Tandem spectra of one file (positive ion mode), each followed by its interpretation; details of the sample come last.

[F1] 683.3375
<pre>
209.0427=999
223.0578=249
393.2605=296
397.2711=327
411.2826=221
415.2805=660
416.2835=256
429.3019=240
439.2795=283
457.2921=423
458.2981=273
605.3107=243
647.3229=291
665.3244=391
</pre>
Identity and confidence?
Mass differences fit H2O to 665.3244. Formula candidates: C36H52NaO11+ 0.54; C33H51N2O13+ 0.16. The first would be C36H52O11 as [M+Na]+. Assuming C36H52NaO11+: fragment formulas: 665.3244 C36H50NaO10+, 429.3019 C27H41O4+. Elutes at 6.6 min.

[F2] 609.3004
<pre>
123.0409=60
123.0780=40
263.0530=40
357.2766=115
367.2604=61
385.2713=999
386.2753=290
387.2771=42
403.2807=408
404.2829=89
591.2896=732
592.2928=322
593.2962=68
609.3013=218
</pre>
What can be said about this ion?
Mass differences fit H2O to 591.2896. Formula candidates: C30H45N2O11+ 0.58; C37H41N2O6+ 0.17. The first would be C30H44N2O11 as [M+H]+. Assuming C30H45N2O11+: peaks explained: 591.2896 C30H43N2O10+, 263.0530 C13H11O6+, 123.0409 C2H7N2O4+. Elutes at 7.0 min.

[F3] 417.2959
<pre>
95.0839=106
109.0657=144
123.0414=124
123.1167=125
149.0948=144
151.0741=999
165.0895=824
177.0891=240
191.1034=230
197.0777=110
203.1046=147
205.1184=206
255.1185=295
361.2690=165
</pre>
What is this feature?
Formula candidates: C21H41N2O6+ 0.08. Elutes at 7.2 min.

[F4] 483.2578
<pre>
123.0427=999
123.0802=272
137.0570=300 "C6H10NaO2+"
179.0688=318
181.0831=327
209.0796=362
223.0959=306 "C12H15O4+"
235.1297=326
237.1127=323 "C13H17O4+"
251.1279=321 "C14H19O4+"
293.1390=282
295.1530=259
481.2466=356
483.2597=336 "C23H40NaO9+ (precursor)"
</pre>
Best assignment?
Best ion formula, uncertain: C23H40NaO9+. This scan alone may not settle the call. Elutes at 9.9 min.

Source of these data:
Source: Mus musculus
Acquired on: maXis
Preparation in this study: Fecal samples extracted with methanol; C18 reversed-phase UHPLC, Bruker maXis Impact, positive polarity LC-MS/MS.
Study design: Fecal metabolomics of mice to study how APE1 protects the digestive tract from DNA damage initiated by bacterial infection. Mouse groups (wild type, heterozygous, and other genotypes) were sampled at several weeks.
Material: feces
Method: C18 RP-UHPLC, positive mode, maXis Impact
Extract: methanol
Dataset: SEED Mouse Fecal
